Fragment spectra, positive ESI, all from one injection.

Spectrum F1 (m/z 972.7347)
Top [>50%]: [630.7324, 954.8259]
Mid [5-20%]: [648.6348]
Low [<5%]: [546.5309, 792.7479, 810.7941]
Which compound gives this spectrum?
Best ion formula, uncertain: C54H102NO13+. A better scan would help confirm this. Much of the strong signal is not assigned to this ion. Retention 1383 s.

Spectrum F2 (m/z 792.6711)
Top [>50%]: [264.2688 [C18H34N+]]
Mid [5-20%]: [252.2693 [C17H34N+], 265.2722, 282.2796 [C18H36NO+]]
Low [<5%]: [612.6094, 614.6246 [C42H80NO+], 630.6200]
Best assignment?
Likely the lipid HexCer 42:2;O2 (C48H91NO8, [M+H-H2O]+). Estimated probability 0.82. Retention 1410 s.

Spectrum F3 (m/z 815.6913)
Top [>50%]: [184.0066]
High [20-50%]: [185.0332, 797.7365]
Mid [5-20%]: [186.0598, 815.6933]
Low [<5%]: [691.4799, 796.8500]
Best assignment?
Best ion formula, uncertain: C47H94N2O6P+. The selected precursor is its M+2 isotope peak. Estimated probability 0.53. Retention 1384 s.

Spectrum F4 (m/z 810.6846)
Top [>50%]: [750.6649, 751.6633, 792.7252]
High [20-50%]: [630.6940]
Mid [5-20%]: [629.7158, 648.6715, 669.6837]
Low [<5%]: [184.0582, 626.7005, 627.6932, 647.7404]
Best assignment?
Best ion formula, uncertain: C48H92NO8+. A better scan would help confirm this. Retention 1410 s.

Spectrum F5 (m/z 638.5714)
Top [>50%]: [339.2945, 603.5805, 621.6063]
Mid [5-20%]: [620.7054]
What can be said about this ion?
Composition C39H76NO5+; not identified further. A better scan would help confirm this. Much of the strong signal is not assigned to this ion. Retention 1405 s.

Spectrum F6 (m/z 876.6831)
Top [>50%]: [184.0601 [C8H10NO4+]]
Mid [5-20%]: [816.7585, 817.7053]
Low [<5%]: [592.6046, 692.8211, 816.0701]
Best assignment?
Tentatively the lipid PC O-44:6 (C52H94NO7P, [M+H]+). A better scan would help confirm this. Estimated probability 0.64. Retention 1401 s.

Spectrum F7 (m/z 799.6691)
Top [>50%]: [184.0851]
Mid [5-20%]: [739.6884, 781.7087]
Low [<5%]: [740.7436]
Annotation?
Likely formula C46H91N2O6P ([M+H]+, ion C46H92N2O6P+). A better scan would help confirm this. Estimated probability 0.74. Retention 1389 s.

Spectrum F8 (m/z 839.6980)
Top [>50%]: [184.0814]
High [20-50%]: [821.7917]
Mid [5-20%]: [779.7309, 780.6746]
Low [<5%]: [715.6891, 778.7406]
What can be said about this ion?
Best ion formula, uncertain: C49H96N2O6P+. Retention 1402 s.

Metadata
Organism: Homo sapiens
Instrument: LTQ Velos ETD
Study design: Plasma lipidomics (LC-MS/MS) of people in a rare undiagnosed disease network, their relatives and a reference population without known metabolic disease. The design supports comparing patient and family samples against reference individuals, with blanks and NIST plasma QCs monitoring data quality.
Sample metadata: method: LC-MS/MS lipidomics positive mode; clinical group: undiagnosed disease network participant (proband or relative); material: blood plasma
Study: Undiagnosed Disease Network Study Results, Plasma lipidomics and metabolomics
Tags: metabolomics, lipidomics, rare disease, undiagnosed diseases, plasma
